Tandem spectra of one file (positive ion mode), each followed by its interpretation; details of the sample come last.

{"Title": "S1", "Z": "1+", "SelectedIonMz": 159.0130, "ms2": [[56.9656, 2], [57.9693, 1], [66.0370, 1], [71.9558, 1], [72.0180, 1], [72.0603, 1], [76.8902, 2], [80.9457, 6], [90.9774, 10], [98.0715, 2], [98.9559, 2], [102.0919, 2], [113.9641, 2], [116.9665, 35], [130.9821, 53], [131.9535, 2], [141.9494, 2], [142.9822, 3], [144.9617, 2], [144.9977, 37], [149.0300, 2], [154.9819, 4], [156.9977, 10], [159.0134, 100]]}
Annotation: Reads as inorganic or metal-containing ion. Estimated probability 0.80.

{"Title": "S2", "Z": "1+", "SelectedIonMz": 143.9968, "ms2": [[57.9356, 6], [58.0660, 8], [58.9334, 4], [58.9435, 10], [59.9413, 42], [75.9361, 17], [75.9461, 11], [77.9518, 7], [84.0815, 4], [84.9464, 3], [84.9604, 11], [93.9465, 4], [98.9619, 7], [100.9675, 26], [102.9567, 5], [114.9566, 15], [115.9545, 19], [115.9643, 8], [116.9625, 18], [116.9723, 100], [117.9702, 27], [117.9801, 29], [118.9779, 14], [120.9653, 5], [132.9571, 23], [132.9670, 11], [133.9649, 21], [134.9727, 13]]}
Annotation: Reads as inorganic or metal-containing ion. Estimated probability 0.80.

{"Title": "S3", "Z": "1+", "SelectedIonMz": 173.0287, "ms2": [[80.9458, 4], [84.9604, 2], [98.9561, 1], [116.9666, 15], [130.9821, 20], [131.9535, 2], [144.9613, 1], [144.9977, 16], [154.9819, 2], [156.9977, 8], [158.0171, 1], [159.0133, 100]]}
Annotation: Likely magnesium adduct ion: MgC4H6N4ONa+. Estimated probability 0.83.

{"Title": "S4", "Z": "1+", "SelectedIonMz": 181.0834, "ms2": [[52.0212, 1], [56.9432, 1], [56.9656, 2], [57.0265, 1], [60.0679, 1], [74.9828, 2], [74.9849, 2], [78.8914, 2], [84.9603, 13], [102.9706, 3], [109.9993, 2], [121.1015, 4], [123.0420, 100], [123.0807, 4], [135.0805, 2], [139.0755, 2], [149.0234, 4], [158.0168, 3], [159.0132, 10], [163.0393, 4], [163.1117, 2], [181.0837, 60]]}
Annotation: Ion formula probably C8H14NaO3+. Estimated probability 0.87.
Assigned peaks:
123.0420 = C5H8NaO2+ (loss of C3H6O)
123.0807 = C8H11O+ (loss of H3NaO2)
181.0837 = precursor
Possible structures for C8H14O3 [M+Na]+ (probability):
1-hydroxypropyl 2-methylbut-2-enoate, CC=C(C)C(=O)OC(O)CC 27%
4-hydroxy-4-methylheptane-2,6-dione, CC(=O)CC(C)(O)CC(C)=O 9%
1-hydroxypropyl 3-methylbut-2-enoate, CCC(O)OC(=O)C=C(C)C 7%
6-hydroxy-6-methylheptane-2,4-dione, CC(=O)CC(=O)CC(C)(C)O 6%
other 51%

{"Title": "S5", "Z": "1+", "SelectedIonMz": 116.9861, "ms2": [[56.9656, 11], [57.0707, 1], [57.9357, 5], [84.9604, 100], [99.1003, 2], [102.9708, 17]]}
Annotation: Reads as inorganic or metal-containing ion. Estimated probability 0.80.

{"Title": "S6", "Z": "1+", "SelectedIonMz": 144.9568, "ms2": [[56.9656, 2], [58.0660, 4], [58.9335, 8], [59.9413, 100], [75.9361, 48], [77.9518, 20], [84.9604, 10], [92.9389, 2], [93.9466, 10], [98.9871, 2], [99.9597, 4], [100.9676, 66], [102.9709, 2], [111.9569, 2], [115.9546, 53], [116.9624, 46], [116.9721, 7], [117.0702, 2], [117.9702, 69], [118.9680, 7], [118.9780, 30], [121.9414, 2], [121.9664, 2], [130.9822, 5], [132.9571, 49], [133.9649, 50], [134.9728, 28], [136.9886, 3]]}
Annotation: Reads as inorganic or metal-containing ion. Estimated probability 0.80.

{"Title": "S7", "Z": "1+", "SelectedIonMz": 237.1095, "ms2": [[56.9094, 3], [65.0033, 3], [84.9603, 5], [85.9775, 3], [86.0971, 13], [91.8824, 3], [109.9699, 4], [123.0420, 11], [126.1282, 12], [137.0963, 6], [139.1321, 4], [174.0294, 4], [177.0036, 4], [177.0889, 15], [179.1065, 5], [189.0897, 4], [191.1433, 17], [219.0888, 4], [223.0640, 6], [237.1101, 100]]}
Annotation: Mass differences fit C2H4O2 to 177.0889. No formula scored well. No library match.

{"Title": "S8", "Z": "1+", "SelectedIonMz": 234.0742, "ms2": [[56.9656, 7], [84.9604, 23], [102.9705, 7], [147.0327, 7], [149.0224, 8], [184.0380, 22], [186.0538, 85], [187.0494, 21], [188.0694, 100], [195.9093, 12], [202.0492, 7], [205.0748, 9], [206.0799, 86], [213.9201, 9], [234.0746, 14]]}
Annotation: Mass differences fit CO to 206.0799, CH2O2 to 188.0694. Tentative formulas, best first: C10H13NNaO4+ (63% of fragment height). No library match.

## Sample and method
Instrument: Q Exactive
Preparation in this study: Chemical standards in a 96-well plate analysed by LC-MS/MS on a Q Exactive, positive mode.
Study design: Chemical standards were run on a Q Exactive to build reference MS/MS spectra for a GNPS library using the MSMS-Chooser workflow. Each run is a well of a plate holding one standard; there is no experimental comparison.
Run type: standard
Material: chemical standard
Method: positive mode, Q Exactive
Dataset: MSMS-Chooser - GNPS00004
Tags: GNPS, MSMS-Chooser, Chemical Standards
MassIVE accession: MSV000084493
